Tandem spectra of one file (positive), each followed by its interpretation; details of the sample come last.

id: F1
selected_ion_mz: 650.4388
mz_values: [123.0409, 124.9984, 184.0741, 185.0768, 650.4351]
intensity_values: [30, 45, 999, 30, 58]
ion: [null, null, "C5H15NO4P+", null, "precursor"]
Annotation: A weak lead: PC 25:1;O, C33H64NO9P, [M+H]+. It comes off at 480 s.

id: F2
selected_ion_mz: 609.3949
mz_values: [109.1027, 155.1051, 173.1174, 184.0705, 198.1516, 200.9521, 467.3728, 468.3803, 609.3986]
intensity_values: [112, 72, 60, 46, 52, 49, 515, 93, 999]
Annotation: Ion formula probably C30H59NO9P+. The selected precursor is its M+1 isotope peak. It comes off at 481 s.

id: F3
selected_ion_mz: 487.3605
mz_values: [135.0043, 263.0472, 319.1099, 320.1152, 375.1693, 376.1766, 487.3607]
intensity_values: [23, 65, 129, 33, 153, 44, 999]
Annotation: Ion formula C25H52NaO7+; adduct and structure open. Another ion of the same compound would help confirm this. It comes off at 493 s.

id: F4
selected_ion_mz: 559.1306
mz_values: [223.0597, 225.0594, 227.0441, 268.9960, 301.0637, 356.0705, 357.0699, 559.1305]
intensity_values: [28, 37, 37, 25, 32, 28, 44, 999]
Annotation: Likely siloxane background ion. A better scan would help confirm this. It comes off at 544 s.

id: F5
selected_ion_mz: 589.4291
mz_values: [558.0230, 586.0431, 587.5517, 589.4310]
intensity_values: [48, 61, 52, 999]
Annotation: Ion formula probably C30H62NaO9+. Another ion of the same compound would help confirm this. It comes off at 519 s.

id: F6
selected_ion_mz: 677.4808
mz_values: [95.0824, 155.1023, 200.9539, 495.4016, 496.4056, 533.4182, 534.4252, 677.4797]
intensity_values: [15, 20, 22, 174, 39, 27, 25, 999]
ion: [null, null, null, "C28H56NaO5+", null, null, null, "precursor"]
Annotation: Ion formula probably C34H70NaO11+. Another ion of the same compound would help confirm this. It comes off at 515 s.

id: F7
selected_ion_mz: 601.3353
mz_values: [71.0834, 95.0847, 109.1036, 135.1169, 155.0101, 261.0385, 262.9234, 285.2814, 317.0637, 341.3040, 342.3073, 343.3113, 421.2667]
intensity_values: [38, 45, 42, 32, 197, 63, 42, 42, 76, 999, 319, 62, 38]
ion: [null, "C7H11+", null, null, "C3H8O5P+", "C13H9O6+", null, null, "C9H18O10P+", "C21H41O3+", null, null, null]
Annotation: Probably LPI 18:0, C27H53O12P, as [M+H]+. It comes off at 449 s.

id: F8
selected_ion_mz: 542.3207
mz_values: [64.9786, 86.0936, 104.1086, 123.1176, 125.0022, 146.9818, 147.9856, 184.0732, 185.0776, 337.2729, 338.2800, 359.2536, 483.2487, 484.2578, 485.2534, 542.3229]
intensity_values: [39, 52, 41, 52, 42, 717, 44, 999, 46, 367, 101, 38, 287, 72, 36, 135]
ion: [null, null, null, "C9H15+", null, "C2H5NaO4P+", null, null, null, "C21H37O3+", null, null, "C23H41NaO7P+ (loss of C3H9N)", null, null, "precursor"]
Annotation: Ion formula probably C26H50NNaO7P+. Class: Glycerophospholipids. It comes off at 406 s.

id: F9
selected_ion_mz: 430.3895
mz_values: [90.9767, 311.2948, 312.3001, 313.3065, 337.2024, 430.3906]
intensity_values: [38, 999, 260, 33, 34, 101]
ion: [null, "C20H39O2+", null, null, null, "precursor"]
Annotation: Tentatively bis(2-hydroxyethyl)-methyl-(2-octadecanoyloxyethyl)azanium, CCCCCCCCCCCCCCCCCC(=O)OCC[N+](C)(CCO)CCO or a related isomer (C25H52NO4, [M]+). It comes off at 490 s.
Possible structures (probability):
  bis(2-hydroxyethyl)-methyl-(2-octadecanoyloxyethyl)azanium, CCCCCCCCCCCCCCCCCC(=O)OCC[N+](C)(CCO)CCO as [M]+, p=62%
  2-(2-prop-2-enoxyethoxy)ethyl octadecanoate, C=CCOCCOCCOC(=O)CCCCCCCCCCCCCCCCC as [M+NH4]+, p=4%
  2-[2-[2-(methylamino)ethoxy]ethoxy]ethyl octadecanoate, CCCCCCCCCCCCCCCCCC(=O)OCCOCCOCCNC as [M+H]+, p=3%
  none of these, p=31%

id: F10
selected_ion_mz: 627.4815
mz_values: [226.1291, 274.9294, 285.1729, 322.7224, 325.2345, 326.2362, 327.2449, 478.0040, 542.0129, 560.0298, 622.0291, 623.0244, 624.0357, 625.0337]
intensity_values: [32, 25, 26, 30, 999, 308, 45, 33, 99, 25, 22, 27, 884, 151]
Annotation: Ion formula probably C34H68NaO8+. A better scan would help confirm this. Some main peaks are unassigned, so the spectrum may be mixed. It comes off at 468 s.

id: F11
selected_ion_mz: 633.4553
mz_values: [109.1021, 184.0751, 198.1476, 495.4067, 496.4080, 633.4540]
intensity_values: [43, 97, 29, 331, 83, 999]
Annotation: Ion formula probably C32H66NaO10+. Another ion of the same compound would help confirm this. It comes off at 517 s.

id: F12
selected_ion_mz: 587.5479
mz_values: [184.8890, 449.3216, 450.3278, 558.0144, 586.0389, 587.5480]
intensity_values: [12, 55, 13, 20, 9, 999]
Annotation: Ion formula C36H72N2NaO2+; adduct and structure open. Another ion of the same compound would help confirm this. It comes off at 586 s.

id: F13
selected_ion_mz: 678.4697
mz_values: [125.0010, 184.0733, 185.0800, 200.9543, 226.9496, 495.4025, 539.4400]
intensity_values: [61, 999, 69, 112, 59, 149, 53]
ion: [null, "C5H15NO4P+", "C9H13O4+", null, null, null, null]
Annotation: Likely formula C35H68NO9P ([M+H]+, ion C35H69NO9P+). Class: Glycerophospholipids. It comes off at 523 s.

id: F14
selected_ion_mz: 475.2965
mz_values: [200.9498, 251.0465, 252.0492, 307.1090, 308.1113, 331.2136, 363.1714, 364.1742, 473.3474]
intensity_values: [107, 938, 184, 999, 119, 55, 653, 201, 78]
ion: [null, "C12H12O4P+", null, "C16H20O4P+", null, null, "C20H28O4P+", null, null]
Annotation: Likely formula C28H43O4P ([M+H]+, ion C28H44O4P+). Class: Organic phosphoric acids and derivatives. It comes off at 508 s.
Possible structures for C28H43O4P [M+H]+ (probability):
  bis(2,4-ditert-butylphenyl) hydrogen phosphate, CC(C)(C)c1ccc(OP(=O)(O)Oc2ccc(C(C)(C)C)cc2C(C)(C)C)c(C(C)(C)C)c1, p=30%
  bis(2,6-ditert-butylphenyl) hydrogen phosphate, CC(C)(C)c1cccc(C(C)(C)C)c1OP(=O)(O)Oc1c(C(C)(C)C)cccc1C(C)(C)C, p=7%
  CC(C)(C)CC(C)(C)c1ccc(OP(=O)(O)Oc2ccc(C(C)(C)CC(C)(C)C)cc2)cc1, p=4%
  bis(3,5-ditert-butylphenyl) hydrogen phosphate, CC(C)(C)c1cc(OP(=O)(O)Oc2cc(C(C)(C)C)cc(C(C)(C)C)c2)cc(C(C)(C)C)c1, p=3%
  none of these, p=56%

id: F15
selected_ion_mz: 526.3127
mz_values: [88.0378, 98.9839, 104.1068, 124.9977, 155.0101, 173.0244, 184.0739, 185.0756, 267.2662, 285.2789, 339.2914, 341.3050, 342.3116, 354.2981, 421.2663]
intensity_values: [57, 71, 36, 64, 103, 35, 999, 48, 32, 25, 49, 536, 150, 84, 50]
ion: [null, "H4O4P+", null, null, "C3H8O5P+", null, "C5H15NO4P+", null, null, null, null, "C21H41O3+", null, null, null]
Annotation: A weak lead: LPS 18:0, C24H48NO9P, [M+H]+. It comes off at 454 s.

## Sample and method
Source given for the study: food metagenome
Instrument: maXis
Sample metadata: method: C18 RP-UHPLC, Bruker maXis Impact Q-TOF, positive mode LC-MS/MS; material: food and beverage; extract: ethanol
Project: Global Foodomics dataset 3500
